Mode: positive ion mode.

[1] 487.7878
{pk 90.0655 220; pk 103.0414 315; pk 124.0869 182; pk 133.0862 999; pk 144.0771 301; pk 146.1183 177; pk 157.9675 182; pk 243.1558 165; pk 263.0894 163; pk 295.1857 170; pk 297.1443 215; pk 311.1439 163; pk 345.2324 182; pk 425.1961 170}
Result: By mass alone: 146.1183 C7H16NO2+. tR 228 s.

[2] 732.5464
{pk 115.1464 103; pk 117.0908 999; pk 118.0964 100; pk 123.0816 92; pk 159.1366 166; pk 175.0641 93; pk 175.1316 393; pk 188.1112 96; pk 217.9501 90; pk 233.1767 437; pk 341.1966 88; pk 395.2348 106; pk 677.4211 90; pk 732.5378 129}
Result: Tentative composition C36H78NO13+. tR 336 s.
Fragment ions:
341.1966 C18H29O6+
175.1316 C9H19O3+
159.1366 C9H19O2+
123.0816 C8H11O+
117.0908 C6H13O2+

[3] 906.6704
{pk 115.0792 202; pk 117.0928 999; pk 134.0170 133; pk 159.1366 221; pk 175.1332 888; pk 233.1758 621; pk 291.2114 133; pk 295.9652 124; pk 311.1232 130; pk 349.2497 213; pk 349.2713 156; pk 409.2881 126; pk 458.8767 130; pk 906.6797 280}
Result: Tentative composition C45H96NO16+. tR 380 s.

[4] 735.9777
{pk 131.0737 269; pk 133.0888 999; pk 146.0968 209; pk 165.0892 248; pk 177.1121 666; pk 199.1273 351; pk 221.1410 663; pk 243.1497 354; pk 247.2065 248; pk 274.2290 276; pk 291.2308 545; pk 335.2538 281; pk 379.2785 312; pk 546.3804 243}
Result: By mass alone: 146.0968 C10H12N+. tR 389 s.

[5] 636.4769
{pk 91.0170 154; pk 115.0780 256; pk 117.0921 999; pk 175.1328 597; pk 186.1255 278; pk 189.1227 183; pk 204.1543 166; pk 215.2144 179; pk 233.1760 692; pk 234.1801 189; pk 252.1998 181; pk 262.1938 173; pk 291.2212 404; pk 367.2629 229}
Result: By mass alone: 117.0921 C6H13O2+. tR 462 s.

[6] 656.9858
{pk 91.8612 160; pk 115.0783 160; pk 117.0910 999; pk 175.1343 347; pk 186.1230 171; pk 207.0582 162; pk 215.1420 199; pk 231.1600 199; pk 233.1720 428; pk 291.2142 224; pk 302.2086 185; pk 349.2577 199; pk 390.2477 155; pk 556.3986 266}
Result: Unassigned. tR 475 s.

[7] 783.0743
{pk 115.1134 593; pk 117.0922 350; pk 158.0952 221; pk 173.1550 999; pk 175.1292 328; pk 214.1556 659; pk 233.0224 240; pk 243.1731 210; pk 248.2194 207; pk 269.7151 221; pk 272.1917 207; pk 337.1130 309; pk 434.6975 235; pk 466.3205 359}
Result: By mass alone: 173.1550 C10H21O2+, 117.0922 C6H13O2+. tR 615 s.

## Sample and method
Species: Porites
MS platform: maXis
Study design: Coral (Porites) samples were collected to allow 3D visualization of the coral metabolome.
Material: coral tissue
Study: 3D Coral Metabolomics
